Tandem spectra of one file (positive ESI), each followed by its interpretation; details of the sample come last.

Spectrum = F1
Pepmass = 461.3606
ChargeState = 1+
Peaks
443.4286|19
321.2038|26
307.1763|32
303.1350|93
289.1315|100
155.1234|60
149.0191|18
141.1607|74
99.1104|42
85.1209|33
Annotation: Ion formula C29H49O4+; adduct and structure open. This scan alone may not settle the call. Much of the strong signal is not assigned to this ion. RT = 51.9 min

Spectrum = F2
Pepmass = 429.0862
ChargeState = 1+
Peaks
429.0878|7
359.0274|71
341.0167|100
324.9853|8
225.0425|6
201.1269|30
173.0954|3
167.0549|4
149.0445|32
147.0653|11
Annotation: Reads as siloxane background ion. (p = 0.95). RT = 50.7 min

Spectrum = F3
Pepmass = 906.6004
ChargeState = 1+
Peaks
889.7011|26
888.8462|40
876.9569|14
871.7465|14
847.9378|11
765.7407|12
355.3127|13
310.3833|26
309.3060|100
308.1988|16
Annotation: Ion formula probably C47H89NO13P+. This scan alone may not settle the call. Much of the strong signal is not assigned to this ion. RT = 52.9 min

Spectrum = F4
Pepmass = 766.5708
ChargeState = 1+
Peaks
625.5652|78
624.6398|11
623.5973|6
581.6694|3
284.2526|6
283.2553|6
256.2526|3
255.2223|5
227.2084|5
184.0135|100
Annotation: Ion formula probably C44H81NO7P+. This scan alone may not settle the call. RT = 53.0 min

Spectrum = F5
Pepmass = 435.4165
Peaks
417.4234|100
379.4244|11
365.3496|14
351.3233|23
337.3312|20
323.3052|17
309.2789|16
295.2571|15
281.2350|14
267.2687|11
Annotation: Ion formula C29H55O2+; adduct and structure open. This scan alone may not settle the call. Much of the strong signal is not assigned to this ion. RT = 53.7 min

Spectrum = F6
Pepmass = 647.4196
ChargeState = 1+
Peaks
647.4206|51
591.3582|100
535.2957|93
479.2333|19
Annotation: Precursor loses C4H8 to 591.3582. Formula candidates: C41H60O4P+, score 0.37. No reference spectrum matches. RT = 51.8 min

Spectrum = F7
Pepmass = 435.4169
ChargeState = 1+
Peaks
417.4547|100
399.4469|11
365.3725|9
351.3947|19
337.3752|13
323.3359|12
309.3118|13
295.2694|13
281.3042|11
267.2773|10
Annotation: Ion formula C29H55O2+; adduct and structure open. This scan alone may not settle the call. Much of the strong signal is not assigned to this ion. RT = 52.6 min

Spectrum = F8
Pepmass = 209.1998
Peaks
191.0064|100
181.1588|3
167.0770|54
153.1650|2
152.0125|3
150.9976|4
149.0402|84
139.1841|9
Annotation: Ion formula probably C13H25N2+. This scan alone may not settle the call. Much of the strong signal is not assigned to this ion. RT = 50.8 min

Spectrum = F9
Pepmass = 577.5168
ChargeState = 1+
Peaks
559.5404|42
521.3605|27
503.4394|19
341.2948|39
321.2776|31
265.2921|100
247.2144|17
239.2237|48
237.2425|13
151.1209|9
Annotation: Ion formula probably C37H69O4+. RT = 51.4 min

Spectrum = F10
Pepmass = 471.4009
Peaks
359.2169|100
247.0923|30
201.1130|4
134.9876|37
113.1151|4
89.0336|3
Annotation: Ion formula probably C28H55O5+. This scan alone may not settle the call. Much of the strong signal is not assigned to this ion. RT = 53.5 min

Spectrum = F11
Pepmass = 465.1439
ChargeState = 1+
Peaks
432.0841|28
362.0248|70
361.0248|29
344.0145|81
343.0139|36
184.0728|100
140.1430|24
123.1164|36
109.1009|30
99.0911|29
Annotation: Low-mass fragments fit 140.1430 C9H18N+, 123.1164 C9H15+, 109.1009 C8H13+, 99.0911 C5H11N2+. No confident formula. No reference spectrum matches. RT = 51.6 min

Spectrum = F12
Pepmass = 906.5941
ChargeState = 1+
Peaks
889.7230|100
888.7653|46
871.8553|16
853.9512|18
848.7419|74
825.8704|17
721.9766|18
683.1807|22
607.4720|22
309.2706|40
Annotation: Ion formula probably C47H87NO13P+. The selected precursor is its M+2 isotope peak. RT = 51.7 min

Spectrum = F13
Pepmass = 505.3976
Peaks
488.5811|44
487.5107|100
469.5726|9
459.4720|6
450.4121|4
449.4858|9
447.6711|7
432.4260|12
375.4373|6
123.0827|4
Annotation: Ion formula probably C30H53N2O4+. This scan alone may not settle the call. RT = 52.1 min

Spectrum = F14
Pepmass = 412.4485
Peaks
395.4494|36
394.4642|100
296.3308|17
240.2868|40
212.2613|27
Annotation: Ion formula probably C27H58NO+. This scan alone may not settle the call. RT = 53.4 min

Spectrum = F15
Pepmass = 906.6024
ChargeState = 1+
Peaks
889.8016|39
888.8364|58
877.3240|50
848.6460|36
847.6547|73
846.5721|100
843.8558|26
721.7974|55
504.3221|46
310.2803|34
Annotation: Ion formula probably C47H89NO13P+. This scan alone may not settle the call. Much of the strong signal is not assigned to this ion. RT = 54.0 min

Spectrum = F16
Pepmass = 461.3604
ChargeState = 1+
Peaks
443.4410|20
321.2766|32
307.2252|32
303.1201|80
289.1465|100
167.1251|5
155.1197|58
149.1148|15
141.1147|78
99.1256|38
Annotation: Ion formula C29H49O4+; adduct and structure open. This scan alone may not settle the call. Much of the strong signal is not assigned to this ion. RT = 53.0 min

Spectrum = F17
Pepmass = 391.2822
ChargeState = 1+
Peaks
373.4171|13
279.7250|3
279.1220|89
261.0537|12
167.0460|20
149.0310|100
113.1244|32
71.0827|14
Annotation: Ion formula probably C24H39O4+. This scan alone may not settle the call. Much of the strong signal is not assigned to this ion. RT = 51.7 min

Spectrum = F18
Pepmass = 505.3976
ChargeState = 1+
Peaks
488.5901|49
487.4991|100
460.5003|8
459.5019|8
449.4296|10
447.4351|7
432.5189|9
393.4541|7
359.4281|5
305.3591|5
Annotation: Ion formula probably C30H53N2O4+. This scan alone may not settle the call. Much of the strong signal is not assigned to this ion. RT = 51.1 min

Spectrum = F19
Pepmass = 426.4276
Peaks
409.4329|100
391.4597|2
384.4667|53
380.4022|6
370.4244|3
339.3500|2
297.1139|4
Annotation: Ion formula C27H56NO2+; adduct and structure open. This scan alone may not settle the call. Much of the strong signal is not assigned to this ion. RT = 51.1 min

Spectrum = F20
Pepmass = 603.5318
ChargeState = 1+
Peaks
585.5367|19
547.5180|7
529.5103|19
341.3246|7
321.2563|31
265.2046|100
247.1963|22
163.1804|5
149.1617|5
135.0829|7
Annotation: Ion formula C39H71O4+; adduct and structure open. This scan alone may not settle the call. RT = 51.0 min

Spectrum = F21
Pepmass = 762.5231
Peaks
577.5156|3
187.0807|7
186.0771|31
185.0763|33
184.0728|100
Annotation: C40H77NO10P+; most likely C40H76NO10P as [M+H]+. No structure assigned. (p = 0.97). RT = 52.8 min.
Peak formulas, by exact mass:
184.0728 = C5H15NO4P+

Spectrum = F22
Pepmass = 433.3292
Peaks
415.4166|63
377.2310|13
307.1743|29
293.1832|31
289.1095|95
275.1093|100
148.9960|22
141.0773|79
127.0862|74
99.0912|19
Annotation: Ion formula C27H45O4+; adduct and structure open. This scan alone may not settle the call. Much of the strong signal is not assigned to this ion. RT = 52.1 min

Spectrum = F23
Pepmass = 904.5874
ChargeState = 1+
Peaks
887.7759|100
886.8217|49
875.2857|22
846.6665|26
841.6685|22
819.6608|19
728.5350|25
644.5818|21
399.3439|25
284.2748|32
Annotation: Ion formula probably C47H87NO13P+. Much of the strong signal is not assigned to this ion. RT = 51.4 min

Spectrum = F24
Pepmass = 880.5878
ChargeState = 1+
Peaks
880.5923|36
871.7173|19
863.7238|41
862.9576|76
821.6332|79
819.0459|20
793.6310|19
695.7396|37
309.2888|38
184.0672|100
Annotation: Ion formula probably C45H87NO13P+. Much of the strong signal is not assigned to this ion. RT = 51.1 min

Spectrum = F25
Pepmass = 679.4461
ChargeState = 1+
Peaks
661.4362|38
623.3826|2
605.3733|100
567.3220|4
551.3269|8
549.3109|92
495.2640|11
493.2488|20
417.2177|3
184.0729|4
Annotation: Precursor loses H2O to 661.4362. Formula candidates: C42H64O5P+, score 0.39; C32H63N4O11+, score 0.11. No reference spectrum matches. RT = 50.9 min

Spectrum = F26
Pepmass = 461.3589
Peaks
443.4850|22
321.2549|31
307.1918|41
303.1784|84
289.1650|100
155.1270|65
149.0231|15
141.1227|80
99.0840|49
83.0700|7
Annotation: Ion formula C29H49O4+; adduct and structure open. This scan alone may not settle the call. Much of the strong signal is not assigned to this ion. RT = 54.1 min

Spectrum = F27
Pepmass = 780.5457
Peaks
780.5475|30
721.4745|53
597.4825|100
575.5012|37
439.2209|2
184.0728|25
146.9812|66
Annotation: C42H80NNaO8P+; most likely C42H80NO8P as [M+Na]+. No structure assigned. (p = 0.82). RT = 53.2 min.
Peak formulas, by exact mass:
146.9812 = C2H5NaO4P+
721.4745 = C39H71NaO8P+
780.5475 = precursor

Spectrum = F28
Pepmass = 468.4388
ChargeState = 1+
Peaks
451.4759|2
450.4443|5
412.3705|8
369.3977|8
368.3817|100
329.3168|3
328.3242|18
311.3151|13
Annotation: Ion formula C29H58NO3+; adduct and structure open. This scan alone may not settle the call. Much of the strong signal is not assigned to this ion. RT = 52.7 min

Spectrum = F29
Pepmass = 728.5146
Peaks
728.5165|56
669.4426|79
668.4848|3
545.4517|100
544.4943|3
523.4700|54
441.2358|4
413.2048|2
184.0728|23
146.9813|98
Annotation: C38H76NNaO8P+; most likely C38H76NO8P as [M+Na]+. No structure assigned. Class: Glycerophospholipids. (p = 0.90). RT = 51.2 min.
Peak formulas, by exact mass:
146.9813 = C2H5NaO4P+
669.4426 = C35H67NaO8P+
728.5165 = precursor

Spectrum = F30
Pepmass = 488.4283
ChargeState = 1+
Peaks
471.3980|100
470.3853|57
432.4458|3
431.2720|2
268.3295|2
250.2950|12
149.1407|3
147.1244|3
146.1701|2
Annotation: Ion formula probably C28H58NO5+. This scan alone may not settle the call. RT = 53.6 min

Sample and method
Sample origin: Homo sapiens
Mass spectrometer: LTQ Orbitrap Velos
Time: 0 h
Method: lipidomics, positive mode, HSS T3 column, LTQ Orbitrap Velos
Extract: MPLEx chloroform phase (lipids)
Material: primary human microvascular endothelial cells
Treatment: icMERS-CoV infection
Project: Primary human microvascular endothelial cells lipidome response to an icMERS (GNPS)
